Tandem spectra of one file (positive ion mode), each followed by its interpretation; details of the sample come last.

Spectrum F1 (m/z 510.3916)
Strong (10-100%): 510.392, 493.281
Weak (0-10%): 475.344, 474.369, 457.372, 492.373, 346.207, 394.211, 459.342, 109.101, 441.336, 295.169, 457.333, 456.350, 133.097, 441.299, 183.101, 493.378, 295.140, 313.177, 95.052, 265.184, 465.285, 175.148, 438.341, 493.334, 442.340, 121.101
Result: Mass differences fit 2 H2O to 474.369. Elutes at 280 s.

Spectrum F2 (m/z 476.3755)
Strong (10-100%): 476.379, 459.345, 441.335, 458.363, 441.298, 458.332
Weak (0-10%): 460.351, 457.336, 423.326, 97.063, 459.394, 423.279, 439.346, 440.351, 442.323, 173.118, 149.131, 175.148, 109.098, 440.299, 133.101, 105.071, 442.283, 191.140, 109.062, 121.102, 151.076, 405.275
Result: Ranked ion formulas (unconfirmed): C29H50NO4+ (score 0.74, explains 61%). Assuming C29H50NO4+: main product ions: 459.345 C29H47O4+, 458.363 C29H48NO3+, 441.335 C29H45O3+, 440.351 C29H46NO2+, 423.326 C29H43O2+, 173.118 C9H17O3+, 151.076 C9H11O2+, 105.071 C8H9+. Mass differences fit NH3 to 459.345, H2O to 458.363, H2O + NH3 to 441.335. Elutes at 249 s.

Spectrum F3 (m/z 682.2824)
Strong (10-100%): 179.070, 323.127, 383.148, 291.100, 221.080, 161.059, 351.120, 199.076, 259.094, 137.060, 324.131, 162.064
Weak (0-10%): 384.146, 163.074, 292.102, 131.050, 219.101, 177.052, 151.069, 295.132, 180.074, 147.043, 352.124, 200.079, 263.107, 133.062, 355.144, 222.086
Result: Ranked ion formulas (unconfirmed): C36H44NO12+ (score 0.14, explains 94%). Elutes at 315 s.

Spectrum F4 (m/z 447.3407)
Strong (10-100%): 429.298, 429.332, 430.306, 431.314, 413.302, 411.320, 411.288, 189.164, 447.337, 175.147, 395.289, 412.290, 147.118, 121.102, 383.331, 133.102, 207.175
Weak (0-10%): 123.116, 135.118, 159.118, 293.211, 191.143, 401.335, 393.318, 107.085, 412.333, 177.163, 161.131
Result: Mass differences fit H2O to 429.332, 2 H2O to 411.320. Elutes at 277 s.

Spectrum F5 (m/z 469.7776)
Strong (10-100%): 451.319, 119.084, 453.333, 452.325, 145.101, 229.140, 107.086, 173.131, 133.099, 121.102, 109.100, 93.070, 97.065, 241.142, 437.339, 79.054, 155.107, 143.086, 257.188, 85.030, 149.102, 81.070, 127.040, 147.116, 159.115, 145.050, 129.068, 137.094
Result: Low-mass fragments fit 93.070 C7H9+, 85.030 C4H5O2+. Elutes at 284 s.

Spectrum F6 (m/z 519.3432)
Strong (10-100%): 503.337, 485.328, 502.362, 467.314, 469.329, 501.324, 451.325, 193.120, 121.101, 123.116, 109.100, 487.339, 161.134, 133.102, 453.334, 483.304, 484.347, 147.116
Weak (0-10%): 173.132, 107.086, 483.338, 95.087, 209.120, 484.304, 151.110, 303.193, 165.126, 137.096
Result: Low-mass fragments fit 107.086 C8H11+, 95.087 C7H11+. Elutes at 318 s.

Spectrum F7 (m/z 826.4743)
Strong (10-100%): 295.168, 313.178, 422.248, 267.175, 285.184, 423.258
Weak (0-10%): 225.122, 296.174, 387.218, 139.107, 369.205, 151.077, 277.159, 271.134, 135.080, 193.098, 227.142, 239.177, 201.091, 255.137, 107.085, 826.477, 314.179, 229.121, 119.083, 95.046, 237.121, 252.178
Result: Likely formula C23H32O6 ([2M+NH4]+, ion C46H68NO12+). Another ion of the same compound would help confirm this. Confidence 0.88. Elutes at 181 s.
Assigned peaks: 107.085 = C8H11+; 135.080 = C9H11O+; 151.077 = C9H11O2+; 201.091 = C13H13O2+; 227.142 = C16H19O+; 239.177 = C18H23+; 255.137 = C17H19O2+; 267.175 = C19H23O+; 271.134 = C17H19O3+; 277.159 = C20H21O+; 285.184 = C19H25O2+; 295.168 = C20H23O2+; 313.178 = C20H25O3+; 369.205 = C23H29O4+; 423.258 = C20H39O9+; 826.477 = C46H68NO12+ precursor

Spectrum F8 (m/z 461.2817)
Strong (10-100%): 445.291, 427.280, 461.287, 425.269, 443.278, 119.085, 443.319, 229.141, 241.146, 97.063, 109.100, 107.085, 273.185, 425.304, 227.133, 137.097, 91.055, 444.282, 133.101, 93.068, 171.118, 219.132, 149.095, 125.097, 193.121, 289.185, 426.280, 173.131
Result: Mass differences fit HCl to 425.304. Elutes at 210 s.

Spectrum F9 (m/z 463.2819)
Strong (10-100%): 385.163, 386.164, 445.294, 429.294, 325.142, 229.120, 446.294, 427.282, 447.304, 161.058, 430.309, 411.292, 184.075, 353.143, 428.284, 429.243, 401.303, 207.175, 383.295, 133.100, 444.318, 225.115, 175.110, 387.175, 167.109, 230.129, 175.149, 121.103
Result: Ion formula C25H39N2O6+; adduct and structure open. Another ion of the same compound would help confirm this. Some main peaks are unassigned, so the spectrum may be mixed. Elutes at 181 s.

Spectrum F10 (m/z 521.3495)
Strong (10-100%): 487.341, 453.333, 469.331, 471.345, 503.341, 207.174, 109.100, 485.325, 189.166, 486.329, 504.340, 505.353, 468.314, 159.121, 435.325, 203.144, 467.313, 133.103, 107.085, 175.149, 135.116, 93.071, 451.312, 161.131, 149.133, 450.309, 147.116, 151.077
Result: Ion formula probably C30H49O7+. Another ion of the same compound would help confirm this. Confidence 0.77. Elutes at 202 s.
Assigned peaks: 93.071 = C7H9+; 107.085 = C8H11+; 109.100 = C8H13+; 203.144 = C14H19O+; 207.174 = C14H23O+; 467.313 = C30H43O4+ (3 H2O lost); 485.325 = C30H45O5+ (2 H2O lost); 503.341 = C30H47O6+ (H2O lost)

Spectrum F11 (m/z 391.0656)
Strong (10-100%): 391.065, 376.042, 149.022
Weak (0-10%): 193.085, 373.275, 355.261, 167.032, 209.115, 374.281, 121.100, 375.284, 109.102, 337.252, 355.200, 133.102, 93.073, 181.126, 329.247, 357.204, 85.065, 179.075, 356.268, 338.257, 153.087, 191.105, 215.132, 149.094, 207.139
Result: Ranked ion formulas (unconfirmed): C18H15O10+ (score 0.59, explains 52%); C19H19O5S2+ (score 0.10, explains 59%). If right, neutral C18H14O10, [M+H]+. Assuming C18H15O10+: main product ions: 167.032 C8H7O4+, 149.022 C8H5O3+. Elutes at 193 s.

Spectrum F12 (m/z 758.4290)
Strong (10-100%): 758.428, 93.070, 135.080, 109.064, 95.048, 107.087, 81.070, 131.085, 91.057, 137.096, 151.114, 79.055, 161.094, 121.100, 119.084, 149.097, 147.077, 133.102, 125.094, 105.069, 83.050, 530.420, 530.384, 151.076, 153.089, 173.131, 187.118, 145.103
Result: Ion formula probably C38H64NO14+. A better scan would help confirm this. Confidence 0.76. Elutes at 165 s.
Assigned peaks: 79.055 = C6H7+; 81.070 = C6H9+; 83.050 = C5H7O+; 93.070 = C7H9+; 95.048 = C6H7O+; 105.069 = C8H9+; 107.087 = C8H11+; 109.064 = C7H9O+; 119.084 = C9H11+; 125.094 = C8H13O+; 131.085 = C10H11+; 135.080 = C9H11O+; 137.096 = C9H13O+; 149.097 = C10H13O+; 151.076 = C9H11O2+; 153.089 = C9H13O2+; 161.094 = C11H13O+; 173.131 = C13H17+; 530.384 = C32H52NO5+; 530.420 = C33H56NO4+; 758.428 = C38H64NO14+ precursor

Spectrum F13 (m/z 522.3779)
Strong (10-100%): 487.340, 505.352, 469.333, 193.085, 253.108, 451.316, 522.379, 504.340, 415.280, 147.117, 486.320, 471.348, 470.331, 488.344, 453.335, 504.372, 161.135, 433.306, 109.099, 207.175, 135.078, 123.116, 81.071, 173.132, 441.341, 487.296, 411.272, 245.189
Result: Ion formula probably C30H52NO6+. Confidence 0.80. Elutes at 159 s.
Assigned peaks: 81.071 = C6H9+; 109.099 = C8H13+; 173.132 = C13H17+; 193.085 = C11H13O3+; 207.175 = C14H23O+; 245.189 = C17H25O+; 253.108 = C13H17O5+; 411.272 = C23H39O6+; 433.306 = C30H41O2+ (H11NO4 lost); 441.341 = C29H45O3+ (CH7NO3 lost); 451.316 = C30H43O3+ (H9NO3 lost); 469.333 = C30H45O4+ (2 H2O + NH3 lost); 487.340 = C30H47O5+ (H2O + NH3 lost); 504.372 = C30H50NO5+ (H2O lost); 505.352 = C30H49O6+ (NH3 lost); 522.379 = C30H52NO6+ precursor

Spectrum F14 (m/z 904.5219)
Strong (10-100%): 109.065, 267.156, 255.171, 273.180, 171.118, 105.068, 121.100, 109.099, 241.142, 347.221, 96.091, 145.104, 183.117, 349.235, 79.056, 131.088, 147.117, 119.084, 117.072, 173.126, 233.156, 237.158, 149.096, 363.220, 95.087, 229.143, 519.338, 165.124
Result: Ion formula probably C49H78NO12S+. A better scan would help confirm this. Confidence 0.73. Elutes at 175 s.
Assigned peaks: 95.087 = C7H11+; 105.068 = C8H9+; 109.065 = C7H9O+; 117.072 = C6H13S+; 119.084 = C9H11+; 131.088 = C7H15S+; 145.104 = C8H17S+; 149.096 = C10H13O+; 183.117 = C14H15+; 229.143 = C12H21O4+; 233.156 = C12H25O2S+; 241.142 = C13H21O4+; 255.171 = C18H23O+; 267.156 = C15H23O4+; 349.235 = C21H33O4+; 363.220 = C18H35O5S+; 519.338 = C27H51O7S+

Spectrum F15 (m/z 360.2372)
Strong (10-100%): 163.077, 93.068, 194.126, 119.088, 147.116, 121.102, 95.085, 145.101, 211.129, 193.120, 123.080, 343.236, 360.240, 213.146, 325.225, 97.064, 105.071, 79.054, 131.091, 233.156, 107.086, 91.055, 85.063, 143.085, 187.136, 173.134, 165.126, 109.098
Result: No confident match or formula. Elutes at 261 s.

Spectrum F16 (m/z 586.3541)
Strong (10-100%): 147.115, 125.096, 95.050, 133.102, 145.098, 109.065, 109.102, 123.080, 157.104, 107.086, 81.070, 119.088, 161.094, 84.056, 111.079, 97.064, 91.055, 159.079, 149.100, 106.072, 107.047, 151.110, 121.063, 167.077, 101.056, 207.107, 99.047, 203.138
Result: Low-mass fragments fit 109.102 C8H13+, 107.086 C8H11+. Elutes at 279 s.

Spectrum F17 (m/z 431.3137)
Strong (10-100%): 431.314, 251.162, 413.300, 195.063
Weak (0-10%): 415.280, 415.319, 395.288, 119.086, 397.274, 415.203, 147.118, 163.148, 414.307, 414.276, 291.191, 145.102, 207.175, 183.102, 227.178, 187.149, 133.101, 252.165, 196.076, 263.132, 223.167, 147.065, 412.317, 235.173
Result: Ion formula probably C27H43O4+. Confidence 0.54. Elutes at 192 s.
Assigned peaks: 119.086 = C9H11+; 145.102 = C11H13+; 147.065 = C6H11O4+; 183.102 = C10H15O3+; 187.149 = C14H19+; 195.063 = C10H11O4+; 207.175 = C14H23O+; 223.167 = C14H23O2+; 227.178 = C17H23+; 251.162 = C15H23O3+; 397.274 = C26H37O3+ (CH6O lost); 413.300 = C27H41O3+ (H2O lost); 415.280 = C26H39O4+ (CH4 lost); 431.314 = C27H43O4+ precursor

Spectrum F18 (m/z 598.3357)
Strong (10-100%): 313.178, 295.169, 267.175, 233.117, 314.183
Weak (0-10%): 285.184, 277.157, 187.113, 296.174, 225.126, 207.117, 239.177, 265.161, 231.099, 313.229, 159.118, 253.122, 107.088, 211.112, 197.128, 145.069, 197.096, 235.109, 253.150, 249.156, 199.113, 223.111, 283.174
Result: Ion formula probably C34H48NO8+. Confidence 0.68. Elutes at 283 s.
Assigned peaks: 187.113 = C13H15O+; 207.117 = C16H15+; 225.126 = C16H17O+; 231.099 = C14H15O3+; 233.117 = C14H17O3+; 239.177 = C18H23+; 253.122 = C17H17O2+; 267.175 = C19H23O+; 277.157 = C20H21O+; 285.184 = C19H25O2+; 295.169 = C20H23O2+; 313.178 = C20H25O3+

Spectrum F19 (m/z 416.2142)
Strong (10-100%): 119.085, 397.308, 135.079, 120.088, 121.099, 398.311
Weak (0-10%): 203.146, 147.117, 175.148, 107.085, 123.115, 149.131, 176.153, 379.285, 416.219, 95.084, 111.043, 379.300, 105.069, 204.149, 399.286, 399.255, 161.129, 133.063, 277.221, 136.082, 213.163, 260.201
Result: Ion formula probably C24H31O6+. The selected precursor is its M+1 isotope peak. Confidence 0.72. Elutes at 218 s.

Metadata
Source given for the study: eudicotyledons
Mass spectrometer: Maxis II q-TOF
Preparation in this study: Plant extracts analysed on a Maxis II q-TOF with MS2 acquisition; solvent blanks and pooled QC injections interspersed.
Project: Various plant parts
Accession: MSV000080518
